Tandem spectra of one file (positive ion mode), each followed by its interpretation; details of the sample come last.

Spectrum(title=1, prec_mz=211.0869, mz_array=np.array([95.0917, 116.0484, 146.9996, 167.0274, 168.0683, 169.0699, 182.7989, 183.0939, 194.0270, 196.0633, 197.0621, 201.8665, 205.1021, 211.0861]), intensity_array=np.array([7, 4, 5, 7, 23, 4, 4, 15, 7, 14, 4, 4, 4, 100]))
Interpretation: Composition C13H11N2O+; not identified further. A better scan would help confirm this. Retention time: 1.6 min.

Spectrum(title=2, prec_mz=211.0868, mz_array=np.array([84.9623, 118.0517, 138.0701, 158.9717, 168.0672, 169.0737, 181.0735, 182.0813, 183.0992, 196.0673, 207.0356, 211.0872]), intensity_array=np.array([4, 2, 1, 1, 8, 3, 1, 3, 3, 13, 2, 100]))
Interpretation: Composition C13H11N2O+; not identified further. A better scan would help confirm this. Retention time: 1.7 min.

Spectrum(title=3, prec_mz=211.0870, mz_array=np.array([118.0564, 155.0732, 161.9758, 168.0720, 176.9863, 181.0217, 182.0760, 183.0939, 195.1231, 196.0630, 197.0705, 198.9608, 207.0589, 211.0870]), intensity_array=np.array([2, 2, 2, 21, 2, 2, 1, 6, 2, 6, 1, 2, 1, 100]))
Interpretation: Composition C13H11N2O+; not identified further. A better scan would help confirm this. Retention time: 1.7 min.

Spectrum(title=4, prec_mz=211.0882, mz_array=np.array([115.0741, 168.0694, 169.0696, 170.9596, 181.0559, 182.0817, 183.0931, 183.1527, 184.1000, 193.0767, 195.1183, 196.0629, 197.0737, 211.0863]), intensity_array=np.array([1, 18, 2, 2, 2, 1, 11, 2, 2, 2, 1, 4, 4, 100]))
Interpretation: Neutral losses: H2O to 193.0767, CO to 183.0931. Formula candidates: C11H16O2P+ (34% of fragment height). Retention time: 1.7 min.

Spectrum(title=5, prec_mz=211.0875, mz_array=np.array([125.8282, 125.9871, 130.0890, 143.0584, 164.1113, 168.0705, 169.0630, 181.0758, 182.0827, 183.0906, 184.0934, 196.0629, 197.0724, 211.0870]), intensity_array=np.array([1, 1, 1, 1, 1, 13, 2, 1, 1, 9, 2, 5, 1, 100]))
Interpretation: Composition C13H11N2O+; not identified further. A better scan would help confirm this. Retention time: 1.7 min.

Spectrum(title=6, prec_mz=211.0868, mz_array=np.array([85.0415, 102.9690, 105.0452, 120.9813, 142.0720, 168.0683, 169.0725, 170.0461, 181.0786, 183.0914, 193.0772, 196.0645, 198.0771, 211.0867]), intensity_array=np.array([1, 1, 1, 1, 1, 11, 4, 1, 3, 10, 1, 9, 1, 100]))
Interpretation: C13H11N2O+; most likely C13H10N2O as [M+H]+. No structure assigned. A better scan would help confirm this. (p = 0.91). Retention time: 1.7 min.
Structure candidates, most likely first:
- Pyocyanin, C[n+]1c2ccccc2nc2c([O-])cccc21 as [M+H]+ (47%)
- C[n+]1c2ccccc2nc2cc(O)ccc21 as [M]+ (8%)
- not listed (45%)
Fragment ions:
- 105.0452 C6H5N2+ (C7H6O lost)
- 168.0683 C11H8N2+•
- 170.0461 C10H6N2O+•
- 183.0914 C12H11N2+ (CO lost)
- 211.0867 C13H11N2O+ precursor

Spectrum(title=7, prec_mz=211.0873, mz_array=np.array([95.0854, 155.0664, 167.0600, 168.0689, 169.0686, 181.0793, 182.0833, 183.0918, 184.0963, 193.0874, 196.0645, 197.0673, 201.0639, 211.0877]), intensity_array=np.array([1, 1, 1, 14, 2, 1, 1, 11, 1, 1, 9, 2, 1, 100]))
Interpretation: C13H11N2O+; most likely C13H10N2O as [M+H]+. No structure assigned. A better scan would help confirm this. (p = 0.84). Retention time: 1.7 min.
Structure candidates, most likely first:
- Pyocyanin, C[n+]1c2ccccc2nc2c([O-])cccc21 as [M+H]+ (35%)
- C[n+]1c2ccccc2nc2cc(O)ccc21 as [M]+ (6%)
- not listed (59%)
Fragment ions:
- 167.0600 C11H7N2+ (C2H4O lost)
- 168.0689 C11H8N2+•
- 183.0918 C12H11N2+ (CO lost)
- 211.0877 C13H11N2O+ precursor

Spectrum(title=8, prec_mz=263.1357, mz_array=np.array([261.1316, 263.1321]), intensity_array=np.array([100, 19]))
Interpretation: Tentative composition C12H20N2NaO3+. This ion alone may not settle the call. Retention time: 1.8 min.

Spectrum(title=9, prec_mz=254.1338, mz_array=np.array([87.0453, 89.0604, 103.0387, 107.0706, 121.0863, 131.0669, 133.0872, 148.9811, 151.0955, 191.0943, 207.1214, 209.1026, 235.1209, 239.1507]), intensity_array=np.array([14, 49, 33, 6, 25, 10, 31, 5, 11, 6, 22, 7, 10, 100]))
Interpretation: Likely magnesium adduct ion: MgC8H21N3O3Na+. (p = 0.52). Retention time: 1.8 min.

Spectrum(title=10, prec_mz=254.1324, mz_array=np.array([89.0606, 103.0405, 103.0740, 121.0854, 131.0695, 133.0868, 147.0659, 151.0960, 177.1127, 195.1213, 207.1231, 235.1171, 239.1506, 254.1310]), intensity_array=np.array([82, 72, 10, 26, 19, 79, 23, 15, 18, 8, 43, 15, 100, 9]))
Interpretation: Fragments with one fitting formula: 121.0854 C5H13O3+. Retention time: 1.9 min.

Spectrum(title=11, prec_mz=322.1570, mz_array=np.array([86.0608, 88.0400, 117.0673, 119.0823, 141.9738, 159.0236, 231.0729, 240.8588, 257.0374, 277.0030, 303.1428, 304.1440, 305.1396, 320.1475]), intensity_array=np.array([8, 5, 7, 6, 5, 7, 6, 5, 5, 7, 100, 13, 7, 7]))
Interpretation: Tentative composition C19H20N3O2+. A better scan would help confirm this. Retention time: 2.0 min.

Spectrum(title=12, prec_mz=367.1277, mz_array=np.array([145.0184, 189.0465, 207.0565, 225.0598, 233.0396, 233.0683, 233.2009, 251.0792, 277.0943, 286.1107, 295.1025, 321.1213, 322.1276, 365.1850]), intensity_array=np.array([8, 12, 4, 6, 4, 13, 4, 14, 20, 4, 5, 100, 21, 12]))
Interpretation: Tentative composition C20H19N2O5+. A better scan would help confirm this. (p = 0.90). Retention time: 2.1 min.
Fragment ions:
- 233.0683 C12H11NO4+•
- 251.0792 C12H13NO5+•
- 277.0943 C14H15NO5+•
- 321.1213 C19H17N2O3+ (CH2O2 lost)

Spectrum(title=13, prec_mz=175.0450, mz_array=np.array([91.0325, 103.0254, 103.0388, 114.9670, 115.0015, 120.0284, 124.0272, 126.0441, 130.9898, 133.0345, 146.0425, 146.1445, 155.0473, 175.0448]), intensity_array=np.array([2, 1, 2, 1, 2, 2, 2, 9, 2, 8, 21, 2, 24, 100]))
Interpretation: Neutral losses: C2H2O to 133.0345. Fragments with one fitting formula: 115.0015 C4H3O4+. Retention time: 2.2 min.

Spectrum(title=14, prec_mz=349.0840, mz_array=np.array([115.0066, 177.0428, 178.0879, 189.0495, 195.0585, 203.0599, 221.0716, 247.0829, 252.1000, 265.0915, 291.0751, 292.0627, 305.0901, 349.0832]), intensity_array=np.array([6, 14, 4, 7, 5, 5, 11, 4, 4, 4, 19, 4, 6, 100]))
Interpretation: [M+Na]+ of C14H18N2O5S; best candidate, uncertain: Tacapenem, CC(O)C1C(=O)N2C(C(=O)O)=C(SC3CNC(=O)C3)C(C)C12. (p = 0.68). Retention time: 2.2 min.
Structure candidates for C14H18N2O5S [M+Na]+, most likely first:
- Tacapenem, CC(O)C1C(=O)N2C(C(=O)O)=C(SC3CNC(=O)C3)C(C)C12 (68%)
- not listed (32%)
Fragment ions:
- 189.0495 C6H9N2O5+ (C8H9NaS lost)
- 195.0585 C9H11N2OS+ (C5H7NaO4 lost)
- 203.0599 C9H12N2NaS+ (C5H6O5 lost)
- 221.0716 C9H14N2NaOS+ (C5H4O4 lost)
- 252.1000 C14H15NNaO2+ (H3NO3S lost)
- 265.0915 C11H16NNaO5+•
- 291.0751 C12H16N2NaO3S+ (C2H2O2 lost)
- 292.0627 C14H14NO4S+ (H4NNaO lost)
- 349.0832 C14H18N2NaO5S+ precursor

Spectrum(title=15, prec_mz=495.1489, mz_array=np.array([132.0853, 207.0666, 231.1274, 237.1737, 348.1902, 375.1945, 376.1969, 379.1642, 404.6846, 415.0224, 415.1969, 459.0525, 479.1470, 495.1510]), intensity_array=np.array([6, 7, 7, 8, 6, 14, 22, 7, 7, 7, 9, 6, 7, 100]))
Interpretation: Tentative composition C19H28KN4O9+. This ion alone may not settle the call. Retention time: 2.3 min.

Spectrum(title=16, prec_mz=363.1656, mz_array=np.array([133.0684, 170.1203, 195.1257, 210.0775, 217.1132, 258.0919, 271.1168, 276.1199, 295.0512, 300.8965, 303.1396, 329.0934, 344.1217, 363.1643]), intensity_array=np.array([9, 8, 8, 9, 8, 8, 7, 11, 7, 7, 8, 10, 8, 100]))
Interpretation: Tentative composition C17H23N4O5+. This ion alone may not settle the call. Retention time: 2.3 min.

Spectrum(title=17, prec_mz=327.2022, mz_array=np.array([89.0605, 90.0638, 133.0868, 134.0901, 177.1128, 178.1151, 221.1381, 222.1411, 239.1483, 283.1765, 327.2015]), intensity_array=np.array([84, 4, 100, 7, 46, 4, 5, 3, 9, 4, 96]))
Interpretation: Composition C14H31O8+; not identified further. Class: Organooxygen compounds. A better scan would help confirm this. (p = 0.98). Retention time: 2.3 min.
Fragment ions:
- 89.0605 C4H9O2+
- 177.1128 C8H17O4+ (C6H14O4 lost)
- 221.1381 C10H21O5+ (C4H10O3 lost)
- 239.1483 C10H23O6+ (C4H8O2 lost)
- 327.2015 C14H31O8+ precursor

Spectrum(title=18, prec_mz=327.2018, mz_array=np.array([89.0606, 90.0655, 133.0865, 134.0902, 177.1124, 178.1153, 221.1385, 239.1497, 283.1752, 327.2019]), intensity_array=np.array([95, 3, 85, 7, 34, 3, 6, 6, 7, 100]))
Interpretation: Composition C14H31O8+; not identified further. Class: Organooxygen compounds. (p = 1.00). Retention time: 2.3 min.
Fragment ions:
- 177.1124 C8H17O4+ (C6H14O4 lost)
- 221.1385 C10H21O5+ (C4H10O3 lost)
- 239.1497 C10H23O6+ (C4H8O2 lost)
- 283.1752 C12H27O7+ (C2H4O lost)
- 327.2019 C14H31O8+ precursor

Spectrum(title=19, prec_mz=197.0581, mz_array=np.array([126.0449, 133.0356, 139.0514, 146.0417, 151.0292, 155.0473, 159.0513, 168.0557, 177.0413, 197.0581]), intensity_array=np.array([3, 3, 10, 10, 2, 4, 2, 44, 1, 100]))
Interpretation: Tentative composition C11H10NaO2+. This ion alone may not settle the call. Retention time: 2.4 min.

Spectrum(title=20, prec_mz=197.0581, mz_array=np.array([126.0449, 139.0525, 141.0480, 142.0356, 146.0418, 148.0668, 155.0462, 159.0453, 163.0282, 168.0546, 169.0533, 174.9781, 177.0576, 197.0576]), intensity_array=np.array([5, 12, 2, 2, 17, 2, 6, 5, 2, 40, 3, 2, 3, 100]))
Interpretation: Tentative composition C11H10NaO2+. This ion alone may not settle the call. (p = 0.50). Retention time: 2.4 min.
Fragment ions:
- 155.0462 C9H8NaO+ (C2H2O lost)
- 168.0546 C10H9NaO+•
- 197.0576 C11H10NaO2+ precursor

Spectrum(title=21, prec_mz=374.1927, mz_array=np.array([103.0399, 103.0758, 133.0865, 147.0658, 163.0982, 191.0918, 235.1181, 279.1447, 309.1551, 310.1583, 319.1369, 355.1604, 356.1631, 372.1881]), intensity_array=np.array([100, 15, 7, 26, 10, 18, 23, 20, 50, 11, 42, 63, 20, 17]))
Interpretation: Fragments with one fitting formula: 103.0758 C5H11O2+. Retention time: 2.4 min.

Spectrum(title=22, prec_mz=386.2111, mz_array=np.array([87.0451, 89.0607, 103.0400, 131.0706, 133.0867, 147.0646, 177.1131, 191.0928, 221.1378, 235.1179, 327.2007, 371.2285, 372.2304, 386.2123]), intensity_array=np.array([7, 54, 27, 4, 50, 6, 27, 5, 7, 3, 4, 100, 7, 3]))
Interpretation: Likely magnesium adduct ion: MgC13H34N2O9+. (p = 0.74). Retention time: 2.5 min.

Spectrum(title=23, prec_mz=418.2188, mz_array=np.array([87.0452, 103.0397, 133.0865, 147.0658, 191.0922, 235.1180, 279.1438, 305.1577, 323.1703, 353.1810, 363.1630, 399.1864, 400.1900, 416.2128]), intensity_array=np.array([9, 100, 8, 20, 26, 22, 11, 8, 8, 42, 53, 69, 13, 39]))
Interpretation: Fragments with one fitting formula: 103.0397 C4H7O3+. Retention time: 2.5 min.

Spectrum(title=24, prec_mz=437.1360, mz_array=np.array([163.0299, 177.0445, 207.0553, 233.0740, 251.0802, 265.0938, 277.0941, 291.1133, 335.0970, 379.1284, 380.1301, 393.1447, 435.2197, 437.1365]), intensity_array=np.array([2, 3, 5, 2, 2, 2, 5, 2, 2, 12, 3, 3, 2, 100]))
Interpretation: Likely metal adduct ion. (p = 0.59). Retention time: 2.6 min.

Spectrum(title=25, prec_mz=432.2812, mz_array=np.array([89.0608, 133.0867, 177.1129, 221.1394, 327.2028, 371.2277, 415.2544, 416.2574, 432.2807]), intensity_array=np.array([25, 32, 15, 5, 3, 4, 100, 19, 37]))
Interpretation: [M+NH4]+ of C18H38O10; best candidate, uncertain: Nonaethylene glycol, OCCOCCOCCOCCOCCOCCOCCOCCOCCO. This ion alone may not settle the call. (p = 0.54). Retention time: 2.6 min.
Fragment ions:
- 415.2544 C18H39O10+ (NH3 lost)
- 432.2807 C18H42NO10+ precursor

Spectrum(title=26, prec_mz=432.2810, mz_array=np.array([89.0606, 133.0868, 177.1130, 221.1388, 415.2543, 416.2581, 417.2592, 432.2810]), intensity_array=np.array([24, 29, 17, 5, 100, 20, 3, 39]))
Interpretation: [M+NH4]+ of C18H38O10; best candidate, uncertain: Nonaethylene glycol, OCCOCCOCCOCCOCCOCCOCCOCCOCCO. This ion alone may not settle the call. (p = 0.56). Retention time: 2.6 min.
Fragment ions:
- 221.1388 C10H21O5+
- 415.2543 C18H39O10+ (NH3 lost)
- 432.2810 C18H42NO10+ precursor

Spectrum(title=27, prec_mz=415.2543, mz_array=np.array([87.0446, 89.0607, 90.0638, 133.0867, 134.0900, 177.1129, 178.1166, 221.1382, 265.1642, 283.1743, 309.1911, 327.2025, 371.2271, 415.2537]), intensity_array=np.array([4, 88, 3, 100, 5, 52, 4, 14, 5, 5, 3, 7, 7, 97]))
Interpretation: Composition C18H39O10+; not identified further. A better scan would help confirm this. Retention time: 2.6 min.

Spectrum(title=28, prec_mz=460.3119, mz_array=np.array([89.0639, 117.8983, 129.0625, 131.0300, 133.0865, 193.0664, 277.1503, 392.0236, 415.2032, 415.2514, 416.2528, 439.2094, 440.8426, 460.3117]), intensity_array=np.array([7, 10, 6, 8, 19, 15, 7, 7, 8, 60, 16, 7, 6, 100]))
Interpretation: Tentative composition C20H46NO10+. A better scan would help confirm this. Retention time: 2.6 min.

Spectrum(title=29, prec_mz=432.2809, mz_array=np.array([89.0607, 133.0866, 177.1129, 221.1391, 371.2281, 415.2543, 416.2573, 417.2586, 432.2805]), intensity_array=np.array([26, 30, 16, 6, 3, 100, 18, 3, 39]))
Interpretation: [M+NH4]+ of C18H38O10, probably Nonaethylene glycol, OCCOCCOCCOCCOCCOCCOCCOCCOCCO. Class: Organooxygen compounds. (p = 0.87). Retention time: 2.6 min.
Structure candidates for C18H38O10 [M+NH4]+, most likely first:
- Nonaethylene glycol, OCCOCCOCCOCCOCCOCCOCCOCCOCCO (87%)
- not listed (13%)
Fragment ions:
- 177.1129 C8H17O4+
- 221.1391 C10H21O5+
- 415.2543 C18H39O10+ (NH3 lost)
- 432.2805 C18H42NO10+ precursor

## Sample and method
Species: Homo sapiens
MS platform: maXis
Study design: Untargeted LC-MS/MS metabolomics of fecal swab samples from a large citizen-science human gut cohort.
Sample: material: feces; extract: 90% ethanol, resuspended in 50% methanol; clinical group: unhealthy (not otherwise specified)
Study: AmericanGut3K dataset
